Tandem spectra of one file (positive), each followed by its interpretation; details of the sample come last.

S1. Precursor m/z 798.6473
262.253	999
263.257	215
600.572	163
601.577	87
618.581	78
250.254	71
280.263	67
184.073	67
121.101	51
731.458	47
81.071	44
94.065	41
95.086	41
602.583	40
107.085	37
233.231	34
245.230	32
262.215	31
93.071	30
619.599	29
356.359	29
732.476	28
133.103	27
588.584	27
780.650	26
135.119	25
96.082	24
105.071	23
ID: A weak lead: HexCer 40:2;O3, C46H87NO9, [M+H]+. Estimated probability 0.50. It comes off at 397 s.
Fragment ions: 81.071 = C6H9+; 94.065 = C6H8N+; 95.086 = C7H11+; 121.101 = C9H13+; 250.254 = C17H32N+; 262.253 = C18H32N+; 280.263 = C18H34NO+; 600.572 = C40H74NO2+; 601.577 = C37H77O5+; 618.581 = C40H76NO3+

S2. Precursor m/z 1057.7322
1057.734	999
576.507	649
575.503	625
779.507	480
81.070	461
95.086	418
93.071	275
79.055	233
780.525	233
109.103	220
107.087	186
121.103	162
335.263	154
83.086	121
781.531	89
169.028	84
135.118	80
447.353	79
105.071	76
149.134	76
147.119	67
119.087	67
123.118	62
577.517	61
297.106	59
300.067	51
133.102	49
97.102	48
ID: By mass alone: 133.102 C10H13+, 97.102 C7H13+, 95.086 C7H11+, 83.086 C6H11+, 81.070 C6H9+. No confident formula. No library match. It comes off at 393 s.

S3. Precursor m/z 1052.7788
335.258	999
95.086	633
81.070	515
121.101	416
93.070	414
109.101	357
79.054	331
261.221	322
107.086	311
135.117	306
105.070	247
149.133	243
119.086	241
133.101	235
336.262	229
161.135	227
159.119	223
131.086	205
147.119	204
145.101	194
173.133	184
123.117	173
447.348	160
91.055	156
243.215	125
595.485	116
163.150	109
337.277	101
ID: By mass alone: 173.133 C13H17+, 149.133 C11H17+, 145.101 C11H13+, 135.117 C10H15+, 133.101 C10H13+, 131.086 C10H11+, 123.117 C9H15+, 121.101 C9H13+, 119.086 C9H11+, 109.101 C8H13+, 107.086 C8H11+, 105.070 C8H9+, 95.086 C7H11+, 93.070 C7H9+, 81.070 C6H9+, 79.054 C6H7+. No confident formula. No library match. It comes off at 392 s.

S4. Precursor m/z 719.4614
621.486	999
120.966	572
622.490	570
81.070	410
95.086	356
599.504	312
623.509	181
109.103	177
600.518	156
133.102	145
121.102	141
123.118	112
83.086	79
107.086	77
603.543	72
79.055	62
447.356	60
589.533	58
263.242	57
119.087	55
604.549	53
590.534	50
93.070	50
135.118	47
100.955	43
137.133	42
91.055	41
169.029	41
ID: Tentative composition C39H69NaO8P+. Estimated probability 0.55. It comes off at 392 s.
Fragment ions: 79.055 = C6H7+; 81.070 = C6H9+; 83.086 = C6H11+; 91.055 = C7H7+; 93.070 = C7H9+; 95.086 = C7H11+; 107.086 = C8H11+; 123.118 = C9H15+; 135.118 = C10H15+; 137.133 = C10H17+; 599.504 = C37H68NaO4+; 621.486 = C39H66NaO4+ loss of H3PO4

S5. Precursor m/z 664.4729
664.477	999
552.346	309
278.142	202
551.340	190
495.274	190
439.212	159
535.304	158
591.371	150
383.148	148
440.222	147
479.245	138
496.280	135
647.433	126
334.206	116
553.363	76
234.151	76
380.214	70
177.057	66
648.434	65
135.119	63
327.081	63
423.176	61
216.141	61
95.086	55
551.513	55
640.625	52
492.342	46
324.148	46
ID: By mass alone: 95.086 C7H11+. No confident formula. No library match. It comes off at 385 s.

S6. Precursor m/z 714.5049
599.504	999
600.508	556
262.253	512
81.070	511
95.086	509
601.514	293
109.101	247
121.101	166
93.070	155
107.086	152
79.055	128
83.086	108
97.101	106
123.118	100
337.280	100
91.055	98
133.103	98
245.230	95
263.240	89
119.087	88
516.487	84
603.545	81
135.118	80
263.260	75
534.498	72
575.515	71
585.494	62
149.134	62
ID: Tentative composition C39H73NO8P+. Estimated probability 0.70. It comes off at 390 s.
Fragment ions: 79.055 = C6H7+; 81.070 = C6H9+; 83.086 = C6H11+; 91.055 = C7H7+; 93.070 = C7H9+; 95.086 = C7H11+; 97.101 = C7H13+; 107.086 = C8H11+; 109.101 = C8H13+; 121.101 = C9H13+; 262.253 = C18H32N+

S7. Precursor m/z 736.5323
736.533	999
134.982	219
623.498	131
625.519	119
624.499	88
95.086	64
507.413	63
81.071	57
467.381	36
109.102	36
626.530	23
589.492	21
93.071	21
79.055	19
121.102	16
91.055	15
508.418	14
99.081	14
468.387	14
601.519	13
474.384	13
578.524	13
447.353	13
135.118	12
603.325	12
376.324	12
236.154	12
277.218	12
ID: Tentative composition C40H75NNaO9+. A better scan would help confirm this. Estimated probability 0.84. It comes off at 384 s.
Fragment ions: 79.055 = C6H7+; 81.071 = C6H9+; 91.055 = C7H7+; 93.071 = C7H9+; 95.086 = C7H11+; 99.081 = C6H11O+; 109.102 = C8H13+; 121.102 = C9H13+; 625.519 = C39H70NaO4+; 736.533 = precursor

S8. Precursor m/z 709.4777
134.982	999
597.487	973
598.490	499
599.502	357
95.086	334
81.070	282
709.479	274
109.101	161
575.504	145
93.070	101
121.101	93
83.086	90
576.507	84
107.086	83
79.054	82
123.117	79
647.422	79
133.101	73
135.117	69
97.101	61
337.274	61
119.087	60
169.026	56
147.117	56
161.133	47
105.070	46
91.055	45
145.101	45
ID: C38H71NaO8P+; most likely C38H71O8P as [M+Na]+. No structure assigned. Estimated probability 0.93. It comes off at 394 s.
Ranked candidates for C38H71O8P [M+Na]+: CCCCCC=CCC=CCCCCCCCC(=O)OC(COC(=O)CCCCCCCCCCCCCCC)COP(=O)(O)OC (0.30); CCCC=CCC=CCCCCCCCC(=O)OC(COC(=O)CCCCCCCCCCCCCCCCC)COP(=O)(O)OC (0.07); not listed (0.63)
Fragment ions: 79.054 = C6H7+; 81.070 = C6H9+; 83.086 = C6H11+; 91.055 = C7H7+; 93.070 = C7H9+; 95.086 = C7H11+; 97.101 = C7H13+; 105.070 = C8H9+; 107.086 = C8H11+; 109.101 = C8H13+; 121.101 = C9H13+; 123.117 = C9H15+; 133.101 = C10H13+; 134.982 = CH5NaO4P+; 135.117 = C10H15+; 145.101 = C11H13+; 147.117 = C11H15+; 161.133 = C12H17+; 337.274 = C21H37O3+; 598.490 = C37H67NaO4+•; 599.502 = C37H68NaO4+; 709.479 = precursor

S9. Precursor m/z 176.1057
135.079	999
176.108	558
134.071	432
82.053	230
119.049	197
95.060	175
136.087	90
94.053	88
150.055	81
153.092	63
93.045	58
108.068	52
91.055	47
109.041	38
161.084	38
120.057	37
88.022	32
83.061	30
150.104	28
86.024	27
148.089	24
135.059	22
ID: By mass alone: 136.087 C7H10N3+. No confident formula. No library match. It comes off at 385 s.

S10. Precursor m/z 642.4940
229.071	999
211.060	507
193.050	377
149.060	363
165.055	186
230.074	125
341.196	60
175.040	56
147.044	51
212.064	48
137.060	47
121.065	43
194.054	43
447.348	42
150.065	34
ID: Tentative composition C36H68NO8+. Estimated probability 0.67. It comes off at 394 s.
Ranked candidates for C36H64O8 [M+NH4]+: CC(C)CCCCCCCCCCOC(=O)C1CC(C(=O)O)C(C(=O)O)CC1C(=O)OCCCCCCCCCCC(C)C (0.11); not listed (0.89)
Fragment ions: 121.065 = C8H9O+; 137.060 = C8H9O2+; 147.044 = C9H7O2+; 149.060 = C9H9O2+; 165.055 = C9H9O3+; 175.040 = C10H7O3+; 193.050 = C10H9O4+; 211.060 = C10H11O5+; 229.071 = C10H13O6+; 341.196 = C18H29O6+

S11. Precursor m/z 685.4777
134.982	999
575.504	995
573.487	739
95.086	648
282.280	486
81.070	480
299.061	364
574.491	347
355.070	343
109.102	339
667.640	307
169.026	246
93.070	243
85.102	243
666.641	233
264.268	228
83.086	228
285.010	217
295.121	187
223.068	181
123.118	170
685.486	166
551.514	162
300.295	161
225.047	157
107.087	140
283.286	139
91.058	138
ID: C36H71NaO8P+; most likely C36H71O8P as [M+Na]+. No structure assigned. Estimated probability 0.77. It comes off at 392 s.
Ranked candidates for C36H71O8P [M+Na]+: CCCCCCCCCCCCCCCC(=O)OCC(COP(=O)(O)OC)OC(=O)CCCCCCCCCCCCCCC (0.30); CCCCCCCCCCCCCCCCC(=O)OC(COC(=O)CCCCCCCCCCCCCC)COP(=O)(O)OC (0.05); CCCCCCCCCCCCCCCCCCCC(=O)OC(COC(=O)CCCCCCCCCCC)COP(=O)(O)OC (0.04); CCCCCCCCCCCCCCCCCC(=O)OC(COC(=O)CCCCCCCCCCCCC)COP(=O)(O)OC (0.04); CCCCCCCCCCCCCCCCCCC(=O)OC(COC(=O)CCCCCCCCCCCC)COP(=O)(O)OC (0.03); not listed (0.54)
Fragment ions: 81.070 = C6H9+; 83.086 = C6H11+; 85.102 = C6H13+; 93.070 = C7H9+; 95.086 = C7H11+; 109.102 = C8H13+; 134.982 = CH5NaO4P+; 573.487 = C35H66NaO4+; 575.504 = C35H68NaO4+; 685.486 = precursor

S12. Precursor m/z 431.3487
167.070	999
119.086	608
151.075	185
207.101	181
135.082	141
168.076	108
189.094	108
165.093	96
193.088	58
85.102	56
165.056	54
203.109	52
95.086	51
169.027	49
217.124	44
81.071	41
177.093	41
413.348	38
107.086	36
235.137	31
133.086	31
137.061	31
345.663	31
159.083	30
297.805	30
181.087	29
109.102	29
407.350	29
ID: By mass alone: 119.086 C9H11+, 95.086 C7H11+, 85.102 C6H13+. Candidate ion formulas, none certain: C23H47N2O5+ 0.26. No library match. It comes off at 395 s.

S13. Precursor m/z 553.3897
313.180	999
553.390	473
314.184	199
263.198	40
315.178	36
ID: C30H58NaO5S+; most likely C30H58O5S as [M+Na]+. No structure assigned. Estimated probability 0.71. It comes off at 396 s.
Ranked candidates for C30H58O5S [M+Na]+: Didodecyl 3,3'-sulphinylbispropionate, CCCCCCCCCCCCOC(=O)CC[S+]([O-])CCC(=O)OCCCCCCCCCCCC (0.37); not listed (0.63)
Fragment ions: 263.198 = C15H28NaO2+; 313.180 = C15H30NaO3S+; 553.390 = precursor

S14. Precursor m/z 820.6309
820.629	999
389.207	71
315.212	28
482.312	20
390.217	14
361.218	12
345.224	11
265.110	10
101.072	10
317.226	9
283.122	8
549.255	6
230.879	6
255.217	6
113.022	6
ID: Probably HexCer 40:2;O3, C46H87NO9, as [M+Na]+. This ion alone may not settle the call. Estimated probability 0.73. It comes off at 394 s.
Fragment ions: 265.110 = C17H15NO2+•; 283.122 = C17H17NO3+•; 315.212 = C24H27+; 345.224 = C16H34NaO6+; 361.218 = C25H29O2+; 482.312 = C26H44NO7+; 820.629 = precursor

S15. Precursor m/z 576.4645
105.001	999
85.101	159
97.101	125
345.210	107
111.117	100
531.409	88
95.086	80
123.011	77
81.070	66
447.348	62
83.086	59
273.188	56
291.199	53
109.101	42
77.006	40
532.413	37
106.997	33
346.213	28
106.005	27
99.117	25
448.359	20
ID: C32H66NO5S+; most likely C32H62O5S as [M+NH4]+. No structure assigned. Likely class: Carboxylic acids and derivatives. Estimated probability 0.81. It comes off at 397 s.
Ranked candidates for C32H62O5S [M+NH4]+: CCCCCCCCCCCCCCOC(=O)CCS(=O)CCC(=O)OCCCCCCCCCCCC (in silico) (0.19); not listed (0.81)
Fragment ions: 77.006 = C2H5OS+; 81.070 = C6H9+; 83.086 = C6H11+; 85.101 = C6H13+; 95.086 = C7H11+; 97.101 = C7H13+; 105.001 = C3H5O2S+; 109.101 = C8H13+; 111.117 = C8H15+; 123.011 = C3H7O3S+; 273.188 = C15H29O2S+; 291.199 = C15H31O3S+; 531.409 = C30H59O5S+ loss of C2H7N

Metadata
Species: Zea mays
Acquired on: Q-Exactive
Preparation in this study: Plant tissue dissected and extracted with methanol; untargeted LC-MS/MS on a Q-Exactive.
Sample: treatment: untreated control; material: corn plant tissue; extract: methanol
Project: Corn-Bacillus Interaction V
